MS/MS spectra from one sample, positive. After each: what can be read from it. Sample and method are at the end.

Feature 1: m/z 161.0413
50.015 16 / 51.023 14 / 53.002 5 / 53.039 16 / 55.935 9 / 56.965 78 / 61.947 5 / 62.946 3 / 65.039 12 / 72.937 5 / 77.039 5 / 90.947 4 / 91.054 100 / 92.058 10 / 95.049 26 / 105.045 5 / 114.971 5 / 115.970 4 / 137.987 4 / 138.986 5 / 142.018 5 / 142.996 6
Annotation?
Fragments with one fitting formula: 51.023 C4H3+. RT = 313 s

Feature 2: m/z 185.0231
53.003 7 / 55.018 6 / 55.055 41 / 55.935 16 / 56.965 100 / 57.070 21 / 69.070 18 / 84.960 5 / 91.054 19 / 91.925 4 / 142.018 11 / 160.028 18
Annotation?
Neutral losses: HNCO to 142.018. Fragments with one fitting formula: 55.018 C3H3O+. RT = 313 s

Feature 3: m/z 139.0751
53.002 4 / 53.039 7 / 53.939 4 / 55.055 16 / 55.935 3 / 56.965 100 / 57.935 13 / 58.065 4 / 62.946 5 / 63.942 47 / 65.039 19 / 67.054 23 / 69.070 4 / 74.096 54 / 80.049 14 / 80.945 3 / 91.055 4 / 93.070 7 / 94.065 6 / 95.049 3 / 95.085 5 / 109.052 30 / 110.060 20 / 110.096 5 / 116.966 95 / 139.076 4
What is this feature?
The ion is C8H11O2+. This ion alone may not settle the call. Some main peaks are unassigned, so the spectrum may be mixed. RT = 326 s

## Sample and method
Species: Homo sapiens
Acquired on: Q Exactive
Study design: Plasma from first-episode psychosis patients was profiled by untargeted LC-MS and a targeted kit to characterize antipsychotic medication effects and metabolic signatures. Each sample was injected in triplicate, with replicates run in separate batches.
Clinical group: first episode psychosis
Material: plasma
Dataset: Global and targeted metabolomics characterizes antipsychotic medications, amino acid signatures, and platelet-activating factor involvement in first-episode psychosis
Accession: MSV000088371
